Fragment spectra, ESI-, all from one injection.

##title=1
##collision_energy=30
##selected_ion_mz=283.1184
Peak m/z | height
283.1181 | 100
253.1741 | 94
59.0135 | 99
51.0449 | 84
Tentative composition C14H19O6-. The spectrum may be mixed. Retention time: 10.2 min.

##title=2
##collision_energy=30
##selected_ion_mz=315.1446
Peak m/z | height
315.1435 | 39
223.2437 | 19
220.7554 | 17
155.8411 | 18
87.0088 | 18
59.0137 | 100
Peaks explained: 87.0088 C3H3O3-, 59.0137 C2H3O2-. Tentative composition C15H23O7-. Estimated probability 0.54. The spectrum may be mixed. Retention time: 10.2 min.

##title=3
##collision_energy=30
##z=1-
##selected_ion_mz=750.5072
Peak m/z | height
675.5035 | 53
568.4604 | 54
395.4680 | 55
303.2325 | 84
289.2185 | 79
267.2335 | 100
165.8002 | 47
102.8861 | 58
Fragment formulas: 303.2325 C20H31O2-, 267.2335 C17H31O2-. Tentative composition C42H73NO8P-. Retention time: 10.1 min.

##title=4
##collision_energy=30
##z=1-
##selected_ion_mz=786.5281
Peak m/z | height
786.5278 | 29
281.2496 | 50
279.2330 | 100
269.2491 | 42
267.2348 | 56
Tentative composition C42H77NO10P-. Estimated probability 0.61. Retention time: 10.2 min.

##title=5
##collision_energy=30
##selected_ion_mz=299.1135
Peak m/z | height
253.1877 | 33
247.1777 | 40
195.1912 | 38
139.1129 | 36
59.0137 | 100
Composition C14H19O7-; not identified further. This scan alone may not settle the call. Estimated probability 0.92. The spectrum may be mixed. Retention time: 10.2 min.

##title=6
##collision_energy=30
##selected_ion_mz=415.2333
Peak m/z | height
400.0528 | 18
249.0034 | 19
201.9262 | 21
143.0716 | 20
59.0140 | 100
Composition C21H35O8-; not identified further. This scan alone may not settle the call. Estimated probability 0.96. The spectrum may be mixed. Retention time: 10.2 min.

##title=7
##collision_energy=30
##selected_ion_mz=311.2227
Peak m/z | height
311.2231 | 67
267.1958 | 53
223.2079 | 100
Composition C18H31O4-; not identified further. This scan alone may not settle the call. The spectrum may be mixed. Retention time: 10.2 min.

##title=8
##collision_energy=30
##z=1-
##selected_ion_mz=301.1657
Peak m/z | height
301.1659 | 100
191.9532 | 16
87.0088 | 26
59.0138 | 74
Fragments: 87.0088 C3H3O3-, 59.0138 C2H3O2-. Tentative composition C15H25O6-. Estimated probability 0.63. Retention time: 10.2 min.

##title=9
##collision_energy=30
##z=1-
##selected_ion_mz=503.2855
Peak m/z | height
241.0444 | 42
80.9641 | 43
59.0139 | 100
Tentative composition C25H43O10-. This ion alone may not settle the call. Estimated probability 0.89. The spectrum may be mixed. Retention time: 10.2 min.

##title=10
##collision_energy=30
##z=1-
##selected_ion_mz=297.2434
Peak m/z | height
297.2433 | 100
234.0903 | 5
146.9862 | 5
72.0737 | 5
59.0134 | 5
Tentative composition C18H33O3-. Retention time: 10.2 min.

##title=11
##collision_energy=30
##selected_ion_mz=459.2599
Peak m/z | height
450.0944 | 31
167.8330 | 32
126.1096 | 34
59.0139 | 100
Tentative composition C23H39O9-. This scan alone may not settle the call. Estimated probability 0.83. The spectrum may be mixed. Retention time: 10.2 min.

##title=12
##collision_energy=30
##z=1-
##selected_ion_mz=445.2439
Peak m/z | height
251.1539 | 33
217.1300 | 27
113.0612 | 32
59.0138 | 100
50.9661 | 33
Tentative composition C22H37O9-. This scan alone may not settle the call. Estimated probability 0.74. The spectrum may be mixed. Retention time: 10.2 min.

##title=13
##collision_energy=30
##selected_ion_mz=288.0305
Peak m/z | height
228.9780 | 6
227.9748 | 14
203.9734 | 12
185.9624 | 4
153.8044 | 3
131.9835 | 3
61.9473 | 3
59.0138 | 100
Candidate ion formulas, none certain: C11H12Cl2N3O2- 0.15. The spectrum may be mixed. Retention time: 10.2 min.

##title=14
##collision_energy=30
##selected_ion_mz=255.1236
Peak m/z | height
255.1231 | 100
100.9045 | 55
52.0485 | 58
Tentative composition C13H19O5-. This scan alone may not settle the call. The spectrum may be mixed. Retention time: 10.2 min.

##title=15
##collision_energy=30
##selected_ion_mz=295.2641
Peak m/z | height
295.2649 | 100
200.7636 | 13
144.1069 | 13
Tentative composition C19H35O2-. May be an in-source fragment. Retention time: 10.2 min.

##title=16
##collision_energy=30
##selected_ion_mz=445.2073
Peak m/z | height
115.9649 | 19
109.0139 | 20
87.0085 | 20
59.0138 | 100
Tentative composition C21H33O10-. This scan alone may not settle the call. Estimated probability 0.86. The spectrum may be mixed. Retention time: 10.2 min.

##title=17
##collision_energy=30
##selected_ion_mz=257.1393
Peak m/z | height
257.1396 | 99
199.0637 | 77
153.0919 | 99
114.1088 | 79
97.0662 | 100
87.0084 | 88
Fragment formulas: 153.0919 C9H13O2-, 97.0662 C6H9O-, 87.0084 C3H3O3-. Tentative composition C13H21O5-. Estimated probability 0.85. The spectrum may be mixed. Retention time: 10.2 min.

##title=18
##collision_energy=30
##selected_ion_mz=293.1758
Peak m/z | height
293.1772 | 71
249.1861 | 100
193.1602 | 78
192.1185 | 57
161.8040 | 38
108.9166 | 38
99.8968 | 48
Losses from the precursor: CO2 to 249.1861. Assigned ions: 249.1861 C16H25O2-, 193.1602 C13H21O-. Tentative composition C17H25O4-. Retention time: 10.2 min.

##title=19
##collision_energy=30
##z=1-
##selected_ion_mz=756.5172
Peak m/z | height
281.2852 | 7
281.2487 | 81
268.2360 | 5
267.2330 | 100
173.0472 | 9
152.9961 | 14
Tentative composition C41H75NO9P-. This scan alone may not settle the call. Estimated probability 0.71. Retention time: 10.2 min.

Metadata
Species: Caenorhabditis elegans
MS platform: Thermo Orbitrap ID-X Tribrid
Medium: NGM plates with OP50, 51 mM NaCl
Method: negative mode lipidomics, C18
Genotype: wild type
Time: day 1 adult
Material: whole worms (day 1 adults)
This injection: sample source: C.Elegans tissue
Study: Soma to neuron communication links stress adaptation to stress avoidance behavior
